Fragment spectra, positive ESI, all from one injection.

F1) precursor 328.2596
- LARGE: 74.0971 [C4H12N+]
- MEDIUM: 57.0707 [C4H9+] / 217.7916
ID: Tentative composition C17H34N3O3+. RT 311 s.
Possible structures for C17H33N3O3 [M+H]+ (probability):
  10% N-[10-(butylcarbamoylamino)-4-oxoundecan-3-yl]formamide, CCCCNC(=O)NC(C)CCCCCC(=O)C(CC)NC=O
  90% other

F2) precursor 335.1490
- LARGE: 114.0917 / 115.0953 / 335.1492 [precursor]
- MEDIUM: 145.1013 [C11H13+] / 157.1020 [C12H13+] / 159.1170 [C12H15+] / 161.0963 [C11H13O+] / 169.1008 [C13H13+] / 171.1171 [C13H15+] / 173.0959 [C12H13O+] / 173.1325 [C13H17+] / 187.1119 [C13H15O+] / 201.0909 [C13H13O2+] / 201.1275 [C14H17O+] / 211.1116 [C15H15O+] / 217.8787 / 225.1271 [C16H17O+] / 229.1219 [C15H17O2+] / 243.1381 [C16H19O2+ loss of C2H4O4] / 271.1326 [C17H19O3+ loss of CH2O2 + H2O] / 289.1431 / 317.1383 [C18H21O5+ loss of H2O]
ID: Ion formula C18H23O6+; adduct and structure open. RT 314 s.

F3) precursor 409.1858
- LARGE: 74.0970
- MEDIUM: 57.0706 [C4H9+] / 93.0701 [C7H9+] / 95.0493 [C6H7O+] / 119.0859 [C9H11+] / 133.1014 [C10H13+] / 135.0810 [C9H11O+] / 173.0965 [C12H13O+] / 183.1171 [C14H15+] / 197.0966 [C14H13O+] / 199.1118 [C14H15O+] / 201.0914 [C13H13O2+] / 211.1122 [C15H15O+] / 219.0416 / 229.1232 [C15H17O2+] / 239.1421 / 243.1379 [C16H19O2+] / 257.1169 [C16H17O3+] / 267.1387 [C18H19O2+] / 327.1601 [C20H23O4+ loss of CH6O4] / 345.1310 / 345.1719
ID: Tentative composition C21H29O8+. RT 318 s.

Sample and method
Source given for the study: environmental samples
Instrument: Q Exactive HF
Preparation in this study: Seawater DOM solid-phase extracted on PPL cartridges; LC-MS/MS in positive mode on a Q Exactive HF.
Run details: material: seawater dissolved organic matter; method: LC-MS/MS positive mode, Q Exactive HF; setting: incubation experiment E3; extract: PPL solid-phase extraction
Study: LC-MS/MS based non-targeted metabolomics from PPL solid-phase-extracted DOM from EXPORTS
